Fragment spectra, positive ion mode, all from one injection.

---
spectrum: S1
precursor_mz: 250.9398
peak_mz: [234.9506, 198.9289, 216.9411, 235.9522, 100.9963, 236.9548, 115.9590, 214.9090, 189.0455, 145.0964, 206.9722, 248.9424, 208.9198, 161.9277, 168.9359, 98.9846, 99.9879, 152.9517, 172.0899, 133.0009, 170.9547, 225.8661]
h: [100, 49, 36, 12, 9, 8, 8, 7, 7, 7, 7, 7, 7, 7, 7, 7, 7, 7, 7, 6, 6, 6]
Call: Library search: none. Formula: undetermined. RT 2.6 min.

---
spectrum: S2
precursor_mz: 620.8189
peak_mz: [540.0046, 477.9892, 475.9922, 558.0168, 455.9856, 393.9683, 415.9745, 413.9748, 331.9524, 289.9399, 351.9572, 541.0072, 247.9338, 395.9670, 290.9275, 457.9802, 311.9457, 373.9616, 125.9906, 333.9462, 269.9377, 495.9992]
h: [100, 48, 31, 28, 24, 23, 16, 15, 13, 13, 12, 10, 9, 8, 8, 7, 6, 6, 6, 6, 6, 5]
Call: Likely inorganic or metal-containing ion. RT 4.0 min.

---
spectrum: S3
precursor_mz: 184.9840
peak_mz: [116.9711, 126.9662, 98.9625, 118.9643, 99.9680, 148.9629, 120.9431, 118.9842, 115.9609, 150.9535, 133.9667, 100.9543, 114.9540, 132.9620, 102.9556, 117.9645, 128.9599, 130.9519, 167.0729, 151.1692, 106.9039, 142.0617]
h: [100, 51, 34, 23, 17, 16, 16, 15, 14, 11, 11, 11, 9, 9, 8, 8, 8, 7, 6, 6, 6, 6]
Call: Likely inorganic or metal-containing ion. RT 13.0 min.

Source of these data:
MS platform: maXis
Sample metadata: method: C18 reverse phase, positive ESI LC-MS/MS; run type: blank
Accession: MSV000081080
